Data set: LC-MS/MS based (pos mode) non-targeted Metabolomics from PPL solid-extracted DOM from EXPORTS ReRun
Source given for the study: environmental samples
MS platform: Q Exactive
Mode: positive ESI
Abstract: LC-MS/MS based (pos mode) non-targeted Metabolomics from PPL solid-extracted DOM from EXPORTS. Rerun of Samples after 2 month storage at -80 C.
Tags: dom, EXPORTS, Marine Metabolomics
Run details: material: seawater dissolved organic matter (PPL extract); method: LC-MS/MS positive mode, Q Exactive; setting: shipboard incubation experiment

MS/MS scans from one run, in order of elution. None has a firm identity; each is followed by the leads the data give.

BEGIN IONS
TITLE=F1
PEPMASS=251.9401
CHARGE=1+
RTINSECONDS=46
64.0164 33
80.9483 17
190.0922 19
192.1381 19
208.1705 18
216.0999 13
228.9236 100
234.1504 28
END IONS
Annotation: Reads as inorganic or metal-containing ion. A better scan would help confirm this.

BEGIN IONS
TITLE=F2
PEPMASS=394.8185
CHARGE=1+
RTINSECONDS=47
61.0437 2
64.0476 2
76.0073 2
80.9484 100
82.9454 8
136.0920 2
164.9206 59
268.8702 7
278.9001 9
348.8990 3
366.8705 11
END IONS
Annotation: Reads as inorganic or metal-containing ion.

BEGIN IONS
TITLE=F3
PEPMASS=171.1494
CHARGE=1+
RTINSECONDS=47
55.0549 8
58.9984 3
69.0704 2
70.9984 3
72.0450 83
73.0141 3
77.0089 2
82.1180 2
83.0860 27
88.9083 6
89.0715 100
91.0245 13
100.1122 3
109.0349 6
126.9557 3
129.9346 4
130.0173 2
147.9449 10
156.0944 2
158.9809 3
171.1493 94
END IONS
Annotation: C9H19N2O+; most likely C9H18N2O as [M+H]+. No structure assigned.
Structure candidates for C9H18N2O [M+H]+, most likely first: 0.14 3-Cyclohexyl-1,1-dimethylurea, CN(C)C(=O)NC1CCCCC1 | 0.86 none of these
Peak formulas, by exact mass: 171.1493 C9H19N2O+ precursor | 89.0715 C3H9N2O+ (loss of C6H10) | 83.0860 C6H11+ (loss of C3H8N2O) | 72.0450 C3H6NO+ (loss of C6H13N) | 55.0549 C4H7+ (loss of C5H12N2O)

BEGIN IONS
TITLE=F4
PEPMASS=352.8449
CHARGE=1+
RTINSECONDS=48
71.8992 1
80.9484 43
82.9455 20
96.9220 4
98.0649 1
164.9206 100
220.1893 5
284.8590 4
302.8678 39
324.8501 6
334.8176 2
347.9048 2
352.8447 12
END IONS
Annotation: Reads as inorganic or metal-containing ion.

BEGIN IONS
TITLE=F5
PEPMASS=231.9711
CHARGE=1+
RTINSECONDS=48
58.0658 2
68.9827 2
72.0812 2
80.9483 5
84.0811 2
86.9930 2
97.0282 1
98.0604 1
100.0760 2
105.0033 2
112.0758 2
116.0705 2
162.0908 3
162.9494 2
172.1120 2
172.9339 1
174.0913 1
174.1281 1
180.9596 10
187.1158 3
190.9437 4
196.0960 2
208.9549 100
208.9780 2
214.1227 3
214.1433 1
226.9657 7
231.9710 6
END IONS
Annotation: Reads as inorganic or metal-containing ion. A better scan would help confirm this.

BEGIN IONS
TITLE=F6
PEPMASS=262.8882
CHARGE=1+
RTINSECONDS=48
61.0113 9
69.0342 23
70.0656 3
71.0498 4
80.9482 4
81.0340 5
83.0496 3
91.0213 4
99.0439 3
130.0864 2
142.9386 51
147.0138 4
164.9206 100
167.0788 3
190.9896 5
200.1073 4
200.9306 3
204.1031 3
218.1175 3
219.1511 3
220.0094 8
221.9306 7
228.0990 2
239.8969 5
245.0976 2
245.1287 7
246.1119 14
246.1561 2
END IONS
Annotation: Reads as inorganic or metal-containing ion.

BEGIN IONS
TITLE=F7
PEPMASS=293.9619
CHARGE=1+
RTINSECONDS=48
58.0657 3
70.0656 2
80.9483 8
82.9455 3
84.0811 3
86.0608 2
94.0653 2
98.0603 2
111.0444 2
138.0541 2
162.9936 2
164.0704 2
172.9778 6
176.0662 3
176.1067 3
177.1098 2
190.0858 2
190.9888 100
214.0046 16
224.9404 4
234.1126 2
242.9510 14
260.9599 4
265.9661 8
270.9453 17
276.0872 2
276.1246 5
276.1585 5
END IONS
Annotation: Reads as inorganic or metal-containing ion.

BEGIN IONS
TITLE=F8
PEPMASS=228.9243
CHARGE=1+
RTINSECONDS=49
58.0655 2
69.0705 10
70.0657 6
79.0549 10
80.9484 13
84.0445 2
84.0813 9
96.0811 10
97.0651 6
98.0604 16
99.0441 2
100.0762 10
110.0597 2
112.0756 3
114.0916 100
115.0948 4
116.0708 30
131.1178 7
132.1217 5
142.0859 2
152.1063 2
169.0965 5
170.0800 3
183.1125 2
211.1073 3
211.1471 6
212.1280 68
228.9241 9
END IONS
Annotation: Reads as inorganic or metal-containing ion. A better scan would help confirm this.

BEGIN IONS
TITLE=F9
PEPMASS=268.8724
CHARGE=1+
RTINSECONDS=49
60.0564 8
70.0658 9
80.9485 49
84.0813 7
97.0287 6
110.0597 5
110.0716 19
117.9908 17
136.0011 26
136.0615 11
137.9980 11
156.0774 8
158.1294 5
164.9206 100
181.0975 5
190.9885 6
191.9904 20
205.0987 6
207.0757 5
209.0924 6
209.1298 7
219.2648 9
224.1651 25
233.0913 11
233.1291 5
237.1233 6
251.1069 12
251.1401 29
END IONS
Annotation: Reads as inorganic or metal-containing ion. A better scan would help confirm this.

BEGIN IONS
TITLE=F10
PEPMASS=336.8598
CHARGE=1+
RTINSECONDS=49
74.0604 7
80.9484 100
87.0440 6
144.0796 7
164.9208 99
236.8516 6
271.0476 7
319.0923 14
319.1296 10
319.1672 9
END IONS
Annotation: Reads as inorganic or metal-containing ion.

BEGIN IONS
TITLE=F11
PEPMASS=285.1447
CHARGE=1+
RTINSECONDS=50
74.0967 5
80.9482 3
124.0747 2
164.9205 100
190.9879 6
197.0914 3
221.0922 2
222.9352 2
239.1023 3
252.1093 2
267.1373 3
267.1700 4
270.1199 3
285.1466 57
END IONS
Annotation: Tentative composition C13H21N2O5+. This ion alone may not settle the call. Some main peaks are unassigned, so the spectrum may be mixed.

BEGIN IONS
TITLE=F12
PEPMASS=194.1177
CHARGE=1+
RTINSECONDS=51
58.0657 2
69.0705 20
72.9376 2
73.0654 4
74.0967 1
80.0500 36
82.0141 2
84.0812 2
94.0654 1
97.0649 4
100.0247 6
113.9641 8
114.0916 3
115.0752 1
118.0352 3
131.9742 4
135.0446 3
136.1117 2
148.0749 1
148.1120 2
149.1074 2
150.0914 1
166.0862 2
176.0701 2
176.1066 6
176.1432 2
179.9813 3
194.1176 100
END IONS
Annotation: C11H16NO2+; most likely C11H15NO2 as [M+H]+. No structure assigned.
Peak formulas, by exact mass: 194.1176 C11H16NO2+ precursor | 176.1066 C11H14NO+ (loss of H2O) | 166.0862 C9H12NO2+ (loss of C2H4) | 150.0914 C9H12NO+ (loss of C2H4O) | 148.1120 C10H14N+ (loss of CH2O2) | 136.1117 C9H14N+ (loss of C2H2O2) | 135.0446 C8H7O2+ (loss of C3H9N) | 114.0916 C6H12NO+ (loss of C5H4O) | 97.0649 C6H9O+ (loss of C5H7NO) | 94.0654 C6H8N+ (loss of C5H8O2) | 84.0812 C5H10N+ (loss of C6H6O2) | 80.0500 C5H6N+ (loss of C6H10O2) | 73.0654 C4H9O+ (loss of C7H7NO) | 69.0705 C5H9+ (loss of C6H7NO2) | 58.0657 C3H8N+ (loss of C8H8O2)

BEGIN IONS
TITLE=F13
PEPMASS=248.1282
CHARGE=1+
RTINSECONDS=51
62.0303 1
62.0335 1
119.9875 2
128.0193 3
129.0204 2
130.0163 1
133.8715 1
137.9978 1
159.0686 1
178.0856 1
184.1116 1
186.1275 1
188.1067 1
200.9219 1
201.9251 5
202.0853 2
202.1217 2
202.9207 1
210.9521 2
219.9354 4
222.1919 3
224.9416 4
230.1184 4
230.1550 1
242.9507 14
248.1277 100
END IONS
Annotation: Tentative composition C14H18NO3+. This ion alone may not settle the call.

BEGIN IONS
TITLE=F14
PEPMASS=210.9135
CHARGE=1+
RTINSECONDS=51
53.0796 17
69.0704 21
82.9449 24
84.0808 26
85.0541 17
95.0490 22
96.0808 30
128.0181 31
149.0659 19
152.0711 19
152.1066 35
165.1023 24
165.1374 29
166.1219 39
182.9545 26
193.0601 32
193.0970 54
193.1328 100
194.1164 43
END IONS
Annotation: No confident match or formula.

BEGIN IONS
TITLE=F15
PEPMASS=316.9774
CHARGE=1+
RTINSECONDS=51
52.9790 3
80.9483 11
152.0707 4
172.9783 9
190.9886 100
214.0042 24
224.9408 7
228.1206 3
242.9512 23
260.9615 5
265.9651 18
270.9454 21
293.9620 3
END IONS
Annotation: Reads as inorganic or metal-containing ion.

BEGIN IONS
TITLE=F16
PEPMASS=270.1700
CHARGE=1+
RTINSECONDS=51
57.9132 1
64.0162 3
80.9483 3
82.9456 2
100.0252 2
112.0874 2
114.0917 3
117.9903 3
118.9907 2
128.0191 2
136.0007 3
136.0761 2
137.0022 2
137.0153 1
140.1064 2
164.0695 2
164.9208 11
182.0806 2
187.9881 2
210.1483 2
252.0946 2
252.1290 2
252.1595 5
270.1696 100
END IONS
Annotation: Tentative composition C14H24NO4+. A better scan would help confirm this.

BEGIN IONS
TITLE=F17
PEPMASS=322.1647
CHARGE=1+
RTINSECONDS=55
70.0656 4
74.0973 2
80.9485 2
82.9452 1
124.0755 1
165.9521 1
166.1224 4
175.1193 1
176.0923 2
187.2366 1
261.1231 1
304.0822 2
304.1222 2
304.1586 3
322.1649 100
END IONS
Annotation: Tentative composition C17H24NO5+. A better scan would help confirm this.

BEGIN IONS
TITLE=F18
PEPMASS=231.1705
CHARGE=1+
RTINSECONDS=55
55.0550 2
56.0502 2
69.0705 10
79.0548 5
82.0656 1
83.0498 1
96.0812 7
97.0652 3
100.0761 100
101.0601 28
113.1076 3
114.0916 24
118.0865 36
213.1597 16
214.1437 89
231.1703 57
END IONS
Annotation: [M+H]+ of C11H22N2O3; a weak lead is 5-(6-aminohexanoylamino)pentanoic acid, NCCCCCC(=O)NCCCCC(=O)O or something close to it.
Structure candidates for C11H22N2O3 [M+H]+, most likely first: 0.38 5-(6-aminohexanoylamino)pentanoic acid, NCCCCCC(=O)NCCCCC(=O)O | 0.62 none of these
Peak formulas, by exact mass: 231.1703 C11H23N2O3+ precursor | 214.1437 C11H20NO3+ (loss of NH3) | 213.1597 C11H21N2O2+ (loss of H2O) | 118.0865 C5H12NO2+ (loss of C6H11NO) | 114.0916 C6H12NO+ (loss of C5H11NO2) | 101.0601 C5H9O2+ (loss of C6H14N2O) | 100.0761 C5H10NO+ (loss of C6H13NO2) | 96.0812 C6H10N+ (loss of C5H13NO3) | 79.0548 C6H7+ (loss of C5H16N2O3) | 69.0705 C5H9+ (loss of C6H14N2O3)

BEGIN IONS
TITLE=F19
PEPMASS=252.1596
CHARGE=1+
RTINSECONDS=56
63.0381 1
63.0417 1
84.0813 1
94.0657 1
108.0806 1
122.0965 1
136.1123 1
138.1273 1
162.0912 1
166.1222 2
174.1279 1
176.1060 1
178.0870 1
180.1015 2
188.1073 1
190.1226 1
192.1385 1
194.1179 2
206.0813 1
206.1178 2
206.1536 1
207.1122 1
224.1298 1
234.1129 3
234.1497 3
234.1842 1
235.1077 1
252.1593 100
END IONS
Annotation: Tentative composition C14H22NO3+.
Peak formulas, by exact mass: 252.1593 C14H22NO3+ precursor | 234.1497 C14H20NO2+ (loss of H2O) | 224.1298 C12H18NO3+ (loss of C2H4) | 206.1178 C12H16NO2+ (loss of C2H6O) | 194.1179 C11H16NO2+ (loss of C3H6O) | 192.1385 C12H18NO+ (loss of C2H4O2) | 190.1226 C12H16NO+ (loss of C2H6O2) | 188.1073 C12H14NO+ (loss of C2H8O2) | 180.1015 C10H14NO2+ (loss of C4H8O) | 178.0870 C10H12NO2+ (loss of C4H10O) | 174.1279 C12H16N+ (loss of C2H6O3) | 166.1222 C10H16NO+ (loss of C4H6O2) | 162.0912 C10H12NO+ (loss of C4H10O2) | 138.1273 C9H16N+ (loss of C5H6O3) | 136.1123 C9H14N+ (loss of C5H8O3) | 122.0965 C8H12N+ (loss of C6H10O3) | 108.0806 C7H10N+ (loss of C7H12O3) | 94.0657 C6H8N+ (loss of C8H14O3) | 84.0813 C5H10N+ (loss of C9H12O3)
